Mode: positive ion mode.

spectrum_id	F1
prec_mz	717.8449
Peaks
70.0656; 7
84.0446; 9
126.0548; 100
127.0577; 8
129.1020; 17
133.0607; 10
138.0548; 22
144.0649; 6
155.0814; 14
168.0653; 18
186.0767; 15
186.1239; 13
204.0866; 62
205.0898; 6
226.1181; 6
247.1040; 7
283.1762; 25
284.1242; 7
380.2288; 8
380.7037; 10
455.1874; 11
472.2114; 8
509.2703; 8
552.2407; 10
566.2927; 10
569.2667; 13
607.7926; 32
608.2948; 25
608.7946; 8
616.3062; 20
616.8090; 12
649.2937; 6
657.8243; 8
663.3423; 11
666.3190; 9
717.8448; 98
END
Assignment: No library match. No confident formula. Low-mass fragments fit 84.0446 C4H6NO+, 70.0656 C4H8N+. Eluted at 148 s.

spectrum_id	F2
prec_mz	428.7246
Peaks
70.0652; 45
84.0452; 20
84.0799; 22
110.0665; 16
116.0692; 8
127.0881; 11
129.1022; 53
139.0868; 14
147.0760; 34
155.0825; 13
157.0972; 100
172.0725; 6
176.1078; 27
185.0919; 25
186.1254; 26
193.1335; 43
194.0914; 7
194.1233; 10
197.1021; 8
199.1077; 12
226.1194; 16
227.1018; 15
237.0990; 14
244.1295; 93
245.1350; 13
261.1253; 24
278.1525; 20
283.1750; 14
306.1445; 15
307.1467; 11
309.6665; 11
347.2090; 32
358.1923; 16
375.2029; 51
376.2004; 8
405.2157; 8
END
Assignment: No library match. No confident formula. Low-mass fragments fit 147.0760 C5H11N2O3+, 84.0452 C4H6NO+, 70.0652 C4H8N+. Possible markers: 84.0452 (glutamate or glutamine fragment), 70.0652 (proline immonium). Eluted at 133 s.

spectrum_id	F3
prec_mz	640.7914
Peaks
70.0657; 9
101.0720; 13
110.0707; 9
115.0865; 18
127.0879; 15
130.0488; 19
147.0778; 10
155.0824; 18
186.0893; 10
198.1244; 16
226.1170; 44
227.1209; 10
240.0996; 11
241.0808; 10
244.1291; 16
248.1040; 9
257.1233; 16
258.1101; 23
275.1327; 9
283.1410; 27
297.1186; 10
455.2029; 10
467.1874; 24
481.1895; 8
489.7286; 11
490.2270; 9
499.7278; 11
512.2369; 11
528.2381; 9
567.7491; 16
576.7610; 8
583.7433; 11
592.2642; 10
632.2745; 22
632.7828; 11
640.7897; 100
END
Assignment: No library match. No confident formula. Low-mass fragments fit 115.0865 C5H11N2O+, 101.0720 C4H9N2O+, 70.0657 C4H8N+. Possible markers: 70.0657 (proline immonium). Eluted at 132 s.

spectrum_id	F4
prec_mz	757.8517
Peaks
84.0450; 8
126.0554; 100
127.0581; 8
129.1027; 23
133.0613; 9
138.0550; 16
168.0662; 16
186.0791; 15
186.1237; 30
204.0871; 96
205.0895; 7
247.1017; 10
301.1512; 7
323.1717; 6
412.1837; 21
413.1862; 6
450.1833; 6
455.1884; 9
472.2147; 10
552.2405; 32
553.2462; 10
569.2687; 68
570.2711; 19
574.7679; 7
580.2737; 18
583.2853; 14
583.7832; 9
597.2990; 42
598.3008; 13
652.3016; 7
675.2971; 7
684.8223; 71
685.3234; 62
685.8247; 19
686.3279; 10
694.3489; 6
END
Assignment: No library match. No confident formula. Low-mass fragments fit 168.0662 C8H10NO3+, 129.1027 C6H13N2O+, 126.0554 C6H8NO2+, 84.0450 C4H6NO+. Eluted at 133 s.

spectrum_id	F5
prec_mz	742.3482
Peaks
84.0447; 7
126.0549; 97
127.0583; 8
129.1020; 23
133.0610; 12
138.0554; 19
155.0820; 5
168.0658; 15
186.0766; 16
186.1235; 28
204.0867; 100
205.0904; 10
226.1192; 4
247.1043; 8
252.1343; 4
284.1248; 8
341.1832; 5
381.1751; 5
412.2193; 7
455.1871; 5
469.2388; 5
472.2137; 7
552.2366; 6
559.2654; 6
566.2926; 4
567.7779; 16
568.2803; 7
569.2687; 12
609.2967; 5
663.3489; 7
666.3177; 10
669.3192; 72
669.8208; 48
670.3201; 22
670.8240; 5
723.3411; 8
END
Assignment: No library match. No confident formula. Low-mass fragments fit 155.0820 C7H11N2O2+, 138.0554 C7H8NO2+, 84.0447 C4H6NO+. Eluted at 143 s.

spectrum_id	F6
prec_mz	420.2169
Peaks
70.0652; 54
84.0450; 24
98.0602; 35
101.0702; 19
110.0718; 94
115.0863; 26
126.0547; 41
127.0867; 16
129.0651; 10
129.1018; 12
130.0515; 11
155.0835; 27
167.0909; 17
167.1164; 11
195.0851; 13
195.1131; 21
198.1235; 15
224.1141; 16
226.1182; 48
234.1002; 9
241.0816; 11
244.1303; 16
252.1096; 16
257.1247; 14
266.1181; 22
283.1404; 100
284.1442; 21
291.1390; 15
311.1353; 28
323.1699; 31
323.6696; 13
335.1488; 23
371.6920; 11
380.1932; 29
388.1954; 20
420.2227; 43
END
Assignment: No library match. No confident formula. Low-mass fragments fit 115.0863 C5H11N2O+, 98.0602 C5H8NO+, 84.0450 C4H6NO+, 70.0652 C4H8N+. Possible markers: 84.0450 (glutamate or glutamine fragment), 70.0652 (proline immonium). Eluted at 131 s.

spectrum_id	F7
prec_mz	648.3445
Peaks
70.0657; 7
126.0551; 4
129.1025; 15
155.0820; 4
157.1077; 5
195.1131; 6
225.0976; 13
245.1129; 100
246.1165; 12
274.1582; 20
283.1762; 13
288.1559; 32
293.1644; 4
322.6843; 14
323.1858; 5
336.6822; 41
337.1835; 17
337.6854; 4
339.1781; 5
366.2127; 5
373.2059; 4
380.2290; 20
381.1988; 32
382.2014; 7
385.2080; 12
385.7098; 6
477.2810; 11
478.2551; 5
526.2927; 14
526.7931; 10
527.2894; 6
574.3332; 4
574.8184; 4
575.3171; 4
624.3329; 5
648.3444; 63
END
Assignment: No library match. No confident formula. Low-mass fragments fit 129.1025 C6H13N2O+, 70.0657 C4H8N+. Eluted at 147 s.

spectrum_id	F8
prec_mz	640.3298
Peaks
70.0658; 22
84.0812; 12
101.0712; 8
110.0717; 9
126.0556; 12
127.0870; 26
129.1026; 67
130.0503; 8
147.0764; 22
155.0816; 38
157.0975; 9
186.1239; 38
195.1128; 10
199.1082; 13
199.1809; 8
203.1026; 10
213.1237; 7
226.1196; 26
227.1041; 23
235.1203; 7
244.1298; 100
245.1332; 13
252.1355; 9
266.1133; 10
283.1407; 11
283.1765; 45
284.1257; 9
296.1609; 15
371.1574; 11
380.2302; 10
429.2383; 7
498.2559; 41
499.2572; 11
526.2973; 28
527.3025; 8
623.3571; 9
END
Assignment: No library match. No confident formula. Low-mass fragments fit 157.0975 C7H13N2O2+, 147.0764 C5H11N2O3+, 130.0503 C5H8NO3+, 129.1026 C6H13N2O+, 127.0870 C6H11N2O+, 126.0556 C6H8NO2+, 110.0717 C5H8N3+, 101.0712 C4H9N2O+, 84.0812 C5H10N+, 70.0658 C4H8N+. Possible markers: 70.0658 (proline immonium). Eluted at 154 s.

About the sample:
Organism: Homo sapiens
MS platform: maXis
Treatment: before tooth brushing
Time: time point 1
Extract: methanol
Material: saliva
Study: SEED - Saliva Metabolomics
